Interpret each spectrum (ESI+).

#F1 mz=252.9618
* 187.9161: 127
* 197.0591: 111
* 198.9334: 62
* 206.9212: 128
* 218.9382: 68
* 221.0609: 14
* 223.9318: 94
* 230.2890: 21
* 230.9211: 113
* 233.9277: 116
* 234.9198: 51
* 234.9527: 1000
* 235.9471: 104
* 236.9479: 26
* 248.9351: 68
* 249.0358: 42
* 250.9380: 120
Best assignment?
Likely inorganic or metal-containing ion. This scan alone may not settle the call. Estimated probability 0.73. RT 5.6 min.

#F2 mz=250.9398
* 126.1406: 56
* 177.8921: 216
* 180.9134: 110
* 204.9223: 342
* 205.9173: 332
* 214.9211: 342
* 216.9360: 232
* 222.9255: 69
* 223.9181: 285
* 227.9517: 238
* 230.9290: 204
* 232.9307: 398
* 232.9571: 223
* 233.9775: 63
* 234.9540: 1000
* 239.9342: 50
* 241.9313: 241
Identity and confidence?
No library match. No formula scored well. Mass differences fit H2O to 232.9307, CH3NO to 205.9173. RT 5.7 min.

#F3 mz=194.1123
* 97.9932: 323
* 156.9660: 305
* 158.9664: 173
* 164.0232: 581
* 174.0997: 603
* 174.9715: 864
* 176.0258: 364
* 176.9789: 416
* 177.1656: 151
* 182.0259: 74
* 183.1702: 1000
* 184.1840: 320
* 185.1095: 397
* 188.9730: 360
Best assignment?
Likely inorganic or metal-containing ion. This scan alone may not settle the call. Estimated probability 0.78. RT 5.7 min.

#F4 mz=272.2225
* 90.0551: 1000 [C3H8NO2+]
* 90.0967: 15
* 91.0569: 30
* 109.1028: 17
* 183.1752: 81 [C12H23O+ (loss of C3H7NO2)]
* 270.3163: 336
* 272.2226: 543 [precursor]
What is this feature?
[M+H]+ of C15H29NO3; a weak lead is N-Dodecanoyl-N-methylglycine, CCCCCCCCCCCC(=O)N(C)CC(=O)O or something close to it. Class: Carboxylic acids and derivatives. Estimated probability 0.66. RT 5.7 min.
Structure candidates for C15H29NO3 [M+H]+, most likely first: N-Dodecanoyl-N-methylglycine, CCCCCCCCCCCC(=O)N(C)CC(=O)O 0.66; 2-(dodecanoylamino)propanoic acid, CCCCCCCCCCCC(=O)NC(C)C(=O)O 0.06; not listed 0.28

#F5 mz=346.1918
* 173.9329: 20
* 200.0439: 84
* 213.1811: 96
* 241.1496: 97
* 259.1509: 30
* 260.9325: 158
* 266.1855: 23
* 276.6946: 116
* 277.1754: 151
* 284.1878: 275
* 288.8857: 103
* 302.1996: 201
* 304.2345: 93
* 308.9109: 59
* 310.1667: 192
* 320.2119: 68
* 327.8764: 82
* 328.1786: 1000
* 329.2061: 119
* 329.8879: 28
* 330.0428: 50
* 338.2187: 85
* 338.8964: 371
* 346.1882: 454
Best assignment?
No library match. No formula scored well. Mass differences fit H2O to 328.1786, CO2 to 302.1996. RT 5.8 min.

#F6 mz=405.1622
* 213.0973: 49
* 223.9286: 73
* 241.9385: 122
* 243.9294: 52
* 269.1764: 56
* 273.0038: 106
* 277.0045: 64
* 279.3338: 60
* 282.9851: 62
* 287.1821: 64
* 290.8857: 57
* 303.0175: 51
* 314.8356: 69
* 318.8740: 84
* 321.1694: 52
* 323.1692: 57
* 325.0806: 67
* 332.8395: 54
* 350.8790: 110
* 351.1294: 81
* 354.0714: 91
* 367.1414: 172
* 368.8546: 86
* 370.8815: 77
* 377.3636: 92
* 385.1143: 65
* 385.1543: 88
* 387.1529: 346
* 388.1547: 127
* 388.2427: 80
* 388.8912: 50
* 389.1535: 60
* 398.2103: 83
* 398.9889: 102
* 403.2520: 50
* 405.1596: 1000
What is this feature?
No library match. No formula scored well. Mass differences fit H2O to 387.1529, HF to 385.1543, 3 H2O to 351.1294. RT 5.9 min.

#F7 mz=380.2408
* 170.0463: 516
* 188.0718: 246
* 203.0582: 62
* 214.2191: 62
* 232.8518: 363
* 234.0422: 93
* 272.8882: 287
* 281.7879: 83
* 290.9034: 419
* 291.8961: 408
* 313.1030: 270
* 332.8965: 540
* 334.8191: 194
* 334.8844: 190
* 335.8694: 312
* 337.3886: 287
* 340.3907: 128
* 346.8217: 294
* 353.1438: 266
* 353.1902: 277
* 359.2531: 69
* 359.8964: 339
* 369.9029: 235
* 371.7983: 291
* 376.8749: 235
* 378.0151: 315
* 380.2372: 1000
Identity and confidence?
The ion is C19H35NNaO5+. This ion alone may not settle the call. Some main peaks are unassigned, so the spectrum may be mixed. RT 5.9 min.

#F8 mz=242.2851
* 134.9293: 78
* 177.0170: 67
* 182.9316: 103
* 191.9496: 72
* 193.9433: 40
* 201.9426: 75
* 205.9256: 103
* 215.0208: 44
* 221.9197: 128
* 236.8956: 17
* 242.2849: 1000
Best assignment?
Best ion formula, uncertain: C16H36N+. RT 5.9 min.

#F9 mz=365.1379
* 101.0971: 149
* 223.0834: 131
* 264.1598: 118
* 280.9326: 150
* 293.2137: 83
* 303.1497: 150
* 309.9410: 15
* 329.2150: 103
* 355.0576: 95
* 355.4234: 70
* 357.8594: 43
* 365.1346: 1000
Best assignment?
The ion is C20H22NaO5+. This ion alone may not settle the call. RT 5.9 min.

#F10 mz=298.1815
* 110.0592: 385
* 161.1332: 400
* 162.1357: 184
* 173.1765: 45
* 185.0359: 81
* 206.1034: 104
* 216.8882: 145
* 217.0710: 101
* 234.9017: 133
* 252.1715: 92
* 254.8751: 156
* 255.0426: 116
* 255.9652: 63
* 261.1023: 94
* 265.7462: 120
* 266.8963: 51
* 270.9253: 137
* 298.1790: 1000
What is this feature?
[M+H]+ of C19H23NO2, probably ibuprofen piconol, CC(C)Cc1ccc(C(C)C(=O)OCc2ccccn2)cc1. RT 6.0 min.

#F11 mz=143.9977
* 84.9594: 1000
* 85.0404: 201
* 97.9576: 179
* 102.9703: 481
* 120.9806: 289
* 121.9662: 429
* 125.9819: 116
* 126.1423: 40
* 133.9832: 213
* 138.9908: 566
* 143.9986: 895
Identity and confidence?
Likely inorganic or metal-containing ion. Estimated probability 0.80. RT 6.0 min.

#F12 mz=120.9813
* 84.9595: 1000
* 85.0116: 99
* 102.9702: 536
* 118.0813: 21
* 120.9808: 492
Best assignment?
Probably not a sample metabolite as such: calcium adduct ion, CaCH5O4+. This scan alone may not settle the call. Estimated probability 0.81. RT 6.0 min.

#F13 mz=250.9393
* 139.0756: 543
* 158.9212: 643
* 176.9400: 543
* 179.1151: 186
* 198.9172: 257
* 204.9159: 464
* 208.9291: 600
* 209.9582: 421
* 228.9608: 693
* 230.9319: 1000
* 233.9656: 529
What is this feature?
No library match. No formula scored well. Mass differences fit HF to 230.9319, C2H2O to 208.9291, C2H2O3 to 176.9400. RT 6.1 min.

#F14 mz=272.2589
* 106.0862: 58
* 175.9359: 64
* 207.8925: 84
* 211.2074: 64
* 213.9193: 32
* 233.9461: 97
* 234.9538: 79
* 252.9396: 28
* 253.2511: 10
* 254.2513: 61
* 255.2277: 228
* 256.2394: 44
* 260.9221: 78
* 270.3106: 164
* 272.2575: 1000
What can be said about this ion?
Best ion formula, uncertain: C16H34NO2+. RT 6.1 min.

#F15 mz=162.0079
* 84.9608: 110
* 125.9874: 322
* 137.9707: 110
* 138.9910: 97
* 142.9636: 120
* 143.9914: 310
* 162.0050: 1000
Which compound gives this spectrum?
Likely inorganic or metal-containing ion. Estimated probability 0.80. RT 6.1 min.

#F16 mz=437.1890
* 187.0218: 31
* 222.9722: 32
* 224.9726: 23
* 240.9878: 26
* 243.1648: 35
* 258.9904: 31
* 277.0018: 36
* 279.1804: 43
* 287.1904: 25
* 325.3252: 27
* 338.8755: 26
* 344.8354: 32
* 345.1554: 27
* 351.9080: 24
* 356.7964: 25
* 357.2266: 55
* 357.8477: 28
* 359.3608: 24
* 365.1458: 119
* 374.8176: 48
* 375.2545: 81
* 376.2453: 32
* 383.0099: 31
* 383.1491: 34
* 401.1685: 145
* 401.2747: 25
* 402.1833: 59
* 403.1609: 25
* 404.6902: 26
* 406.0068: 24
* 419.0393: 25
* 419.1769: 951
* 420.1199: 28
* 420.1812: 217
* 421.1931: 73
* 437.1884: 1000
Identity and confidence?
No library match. No formula scored well. Mass differences fit H2O to 419.1769, 2 H2O to 401.1685. RT 6.1 min.

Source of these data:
Organism or sample type: Homo sapiens
Mass spectrometer: maXis
Preparation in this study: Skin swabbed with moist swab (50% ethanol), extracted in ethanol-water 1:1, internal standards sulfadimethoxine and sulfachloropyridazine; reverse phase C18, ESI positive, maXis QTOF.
Sample: extract: ethanol-water 1:1; clinical group: healthy; material: facial skin swab; method: C18 reverse phase, ESI positive, maXis
Study: Shiseido skin samples
Keywords: skin, beauty products
